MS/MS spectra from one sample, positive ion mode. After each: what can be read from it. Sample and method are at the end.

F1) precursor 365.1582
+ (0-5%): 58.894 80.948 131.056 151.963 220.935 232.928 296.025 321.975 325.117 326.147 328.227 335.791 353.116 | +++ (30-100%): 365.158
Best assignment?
The ion is C14H30KO8+. Another ion of the same compound would help confirm this. Energy setting: 15.

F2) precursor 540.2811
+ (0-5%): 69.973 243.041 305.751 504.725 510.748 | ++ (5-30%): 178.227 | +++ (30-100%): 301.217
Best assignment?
Likely formula C27H38O10 ([M+NH4]+, ion C27H42NO10+). Likely class: Prenol lipids. A better scan would help confirm this. Energy setting: 15.
Peak assignments: 301.217 C20H29O2+

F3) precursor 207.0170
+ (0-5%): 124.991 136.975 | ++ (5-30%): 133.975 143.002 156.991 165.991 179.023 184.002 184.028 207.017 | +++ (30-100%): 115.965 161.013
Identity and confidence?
Reads as inorganic or metal-containing ion. A better scan would help confirm this. Energy setting: 20.

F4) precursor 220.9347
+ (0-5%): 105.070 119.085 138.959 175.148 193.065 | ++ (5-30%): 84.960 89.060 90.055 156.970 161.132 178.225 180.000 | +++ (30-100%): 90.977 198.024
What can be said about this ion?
No confident match or formula. Energy setting: 20.

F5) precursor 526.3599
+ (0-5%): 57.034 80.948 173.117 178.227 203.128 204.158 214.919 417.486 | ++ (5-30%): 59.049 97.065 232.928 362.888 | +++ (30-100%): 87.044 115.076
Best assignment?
Low-mass fragments fit 115.076 C6H11O2+, 97.065 C6H9O+, 87.044 C4H7O2+, 59.049 C3H7O+. Ranked ion formulas (unconfirmed): C25H52NO10+ (score 0.36, explains 63%). Energy setting: 25.

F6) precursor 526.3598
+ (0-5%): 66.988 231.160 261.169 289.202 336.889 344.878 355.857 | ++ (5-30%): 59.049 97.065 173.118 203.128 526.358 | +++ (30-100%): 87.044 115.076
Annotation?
Ranked ion formulas (unconfirmed): C25H52NO10+ (score 0.60, explains 72%). Top candidate: [M+NH4]+ of C25H48O10. Assuming C25H52NO10+: fragments: 203.128 C10H19O4+, 173.118 C9H17O3+, 115.076 C6H11O2+, 97.065 C6H9O+, 87.044 C4H7O2+, 59.049 C3H7O+. Energy setting: 20.

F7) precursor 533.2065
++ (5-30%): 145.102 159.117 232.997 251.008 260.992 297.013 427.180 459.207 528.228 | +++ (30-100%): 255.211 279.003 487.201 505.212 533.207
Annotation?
Precursor loses CO to 505.212, CH2O2 to 487.201. Low-mass fragments fit 159.117 C12H15+, 145.102 C11H13+. Energy setting: 20.

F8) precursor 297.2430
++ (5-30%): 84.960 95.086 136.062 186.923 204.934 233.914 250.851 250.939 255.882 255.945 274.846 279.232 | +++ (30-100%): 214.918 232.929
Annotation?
Tentative composition C18H33O3+. A better scan would help confirm this. Some main peaks are unassigned, so the spectrum may be mixed. Energy setting: 25.

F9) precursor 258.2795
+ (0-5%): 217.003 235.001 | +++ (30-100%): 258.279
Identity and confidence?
Tentative composition C16H36NO+. A better scan would help confirm this. Energy setting: 10.

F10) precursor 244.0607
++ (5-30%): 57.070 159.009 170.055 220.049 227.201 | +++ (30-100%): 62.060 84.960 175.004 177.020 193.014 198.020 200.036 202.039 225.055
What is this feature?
Probably not a sample metabolite as such: calcium adduct ion, CaC8H13N4ONa+. A better scan would help confirm this. Energy setting: 30.

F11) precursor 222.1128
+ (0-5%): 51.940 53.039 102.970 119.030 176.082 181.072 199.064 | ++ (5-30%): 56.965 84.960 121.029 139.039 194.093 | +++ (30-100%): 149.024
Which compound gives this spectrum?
Tentative composition C12H16NO3+. Energy setting: 40.
Peak assignments: 121.029 C7H5O2+; 139.039 C7H7O3+ loss of C5H9N; 149.024 C8H5O3+ loss of C4H11N

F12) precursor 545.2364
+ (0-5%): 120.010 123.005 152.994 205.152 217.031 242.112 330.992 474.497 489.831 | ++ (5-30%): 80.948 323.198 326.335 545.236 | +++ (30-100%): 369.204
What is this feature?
Tentative composition C27H38NaO10+. A better scan would help confirm this. Energy setting: 30.
Peak assignments: 123.005 C4H4NaO3+; 323.198 C20H28NaO2+; 369.204 C21H30NaO4+; 545.236 precursor

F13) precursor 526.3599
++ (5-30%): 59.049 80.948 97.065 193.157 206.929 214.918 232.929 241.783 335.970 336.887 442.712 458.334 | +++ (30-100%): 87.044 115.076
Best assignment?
Low-mass fragments fit 115.076 C6H11O2+, 97.065 C6H9O+, 87.044 C4H7O2+, 59.049 C3H7O+. Ranked ion formulas (unconfirmed): C25H52NO10+ (score 0.27, explains 43%). Energy setting: 30.

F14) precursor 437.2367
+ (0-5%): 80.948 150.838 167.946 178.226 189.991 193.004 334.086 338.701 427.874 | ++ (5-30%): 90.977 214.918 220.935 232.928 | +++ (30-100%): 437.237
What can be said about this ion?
Tentative composition C18H38NaO10+. Another ion of the same compound would help confirm this. Energy setting: 30.

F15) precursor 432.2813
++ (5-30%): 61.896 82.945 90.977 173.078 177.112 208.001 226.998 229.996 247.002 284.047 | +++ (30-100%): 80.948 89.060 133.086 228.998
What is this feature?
[M+NH4]+ of C18H38O10, probably Nonaethylene glycol, OCCOCCOCCOCCOCCOCCOCCOCCOCCO. Energy setting: 30.
Possible structures for C18H38O10 [M+NH4]+ (probability): Nonaethylene glycol, OCCOCCOCCOCCOCCOCCOCCOCCOCCO (71%); something else (29%)
Peak assignments: 89.060 C4H9O2+ from *CCOCCO; 133.086 C6H13O3+ from *CCOCCOCCO; 177.112 C8H17O4+ from *CCOCCOCCOCCO

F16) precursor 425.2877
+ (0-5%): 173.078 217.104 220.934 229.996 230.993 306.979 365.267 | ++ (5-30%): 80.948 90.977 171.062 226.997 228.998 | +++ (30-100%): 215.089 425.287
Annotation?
Tentative composition C22H42NaO6+. A better scan would help confirm this. Energy setting: 30.
Peak assignments: 171.062 C6H12NaO4+; 173.078 C6H14NaO4+; 215.089 C8H16NaO5+; 365.267 C20H38NaO4+ loss of C2H4O2; 425.287 precursor

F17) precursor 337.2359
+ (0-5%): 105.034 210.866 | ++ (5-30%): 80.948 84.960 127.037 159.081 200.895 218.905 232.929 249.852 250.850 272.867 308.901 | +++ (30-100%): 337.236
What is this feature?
Tentative composition C18H34NaO4+. A better scan would help confirm this. Energy setting: 30.

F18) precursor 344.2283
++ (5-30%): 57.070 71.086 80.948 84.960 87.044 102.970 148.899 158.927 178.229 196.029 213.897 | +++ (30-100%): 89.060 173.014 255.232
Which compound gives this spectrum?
[M+NH4]+ of C14H30O8; best candidate, uncertain: heptaethylene glycol, OCCOCCOCCOCCOCCOCCOCCO. Some main peaks are unassigned, so the spectrum may be mixed. Energy setting: 50.

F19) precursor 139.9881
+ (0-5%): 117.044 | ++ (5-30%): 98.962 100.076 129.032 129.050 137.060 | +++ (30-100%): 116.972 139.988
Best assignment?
Reads as inorganic or metal-containing ion. A better scan would help confirm this. Energy setting: 10.

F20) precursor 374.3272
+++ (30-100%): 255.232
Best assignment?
Tentative composition C21H44NO4+. Energy setting: 40.
Peak assignments: 255.232 C16H31O2+

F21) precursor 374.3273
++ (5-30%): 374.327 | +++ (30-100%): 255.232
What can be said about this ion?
Tentatively bis(2-hydroxyethyl)-methyl-(2-tetradecanoyloxyethyl)azanium, CCCCCCCCCCCCCC(=O)OCC[N+](C)(CCO)CCO or a related isomer (C21H44NO4, [M]+). A better scan would help confirm this. Energy setting: 30.
Possible structures for C21H44NO4 [M]+ (probability): bis(2-hydroxyethyl)-methyl-(2-tetradecanoyloxyethyl)azanium, CCCCCCCCCCCCCC(=O)OCC[N+](C)(CCO)CCO (69%); something else (31%)
Peak assignments: 255.232 C16H31O2+; 374.327 precursor

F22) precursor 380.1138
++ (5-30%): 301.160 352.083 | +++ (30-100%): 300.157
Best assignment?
Precursor loses SO3 to 300.157. Energy setting: 30.

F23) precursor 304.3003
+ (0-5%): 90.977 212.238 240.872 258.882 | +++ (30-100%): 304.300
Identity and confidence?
Tentative composition C21H38N+. Energy setting: 15.

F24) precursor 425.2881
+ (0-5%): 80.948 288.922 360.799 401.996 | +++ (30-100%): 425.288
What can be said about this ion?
Tentative composition C22H42NaO6+. A better scan would help confirm this. Energy setting: 15.

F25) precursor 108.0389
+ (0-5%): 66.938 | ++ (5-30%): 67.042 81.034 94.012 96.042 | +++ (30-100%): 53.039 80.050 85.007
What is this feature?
Unknown. Energy setting: 15.

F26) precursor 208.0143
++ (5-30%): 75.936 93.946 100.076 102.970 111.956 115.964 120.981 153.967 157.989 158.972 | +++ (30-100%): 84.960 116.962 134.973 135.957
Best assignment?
Reads as inorganic or metal-containing ion. Energy setting: 40.

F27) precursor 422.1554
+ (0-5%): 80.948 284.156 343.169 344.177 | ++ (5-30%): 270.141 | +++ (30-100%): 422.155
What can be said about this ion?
Tentatively CC(C)c1nc(N(C)S(C)(=O)=O)nc(-c2ccc(F)cc2)c1C=CC1OCCO1 or a related isomer (C20H24FN3O4S, [M+H]+). A better scan would help confirm this. Energy setting: 25.
Peak assignments: 270.141 C16H17FN3+; 284.156 C17H19FN3+; 343.169 C19H22FN3O2+•; 344.177 C19H23FN3O2+ loss of CH2O2S; 422.155 precursor

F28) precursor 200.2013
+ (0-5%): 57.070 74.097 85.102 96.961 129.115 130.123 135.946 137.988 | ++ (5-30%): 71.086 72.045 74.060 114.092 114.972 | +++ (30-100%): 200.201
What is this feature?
Likely formula C12H25NO ([M+H]+, ion C12H26NO+). Energy setting: 25.
Peak assignments: 57.070 C4H9+; 71.086 C5H11+; 72.045 C3H6NO+; 74.060 C3H8NO+; 74.097 C4H12N+; 85.102 C6H13+; 114.092 C6H12NO+ loss of C6H14; 130.123 C7H16NO+ loss of C5H10; 200.201 precursor

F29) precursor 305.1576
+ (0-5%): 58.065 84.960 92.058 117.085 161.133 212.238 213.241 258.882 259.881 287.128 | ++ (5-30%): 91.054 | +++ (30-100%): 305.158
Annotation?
The ion is C12H26NaO7+. Another ion of the same compound would help confirm this. Energy setting: 30.

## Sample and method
Study organism: Homo sapiens
Data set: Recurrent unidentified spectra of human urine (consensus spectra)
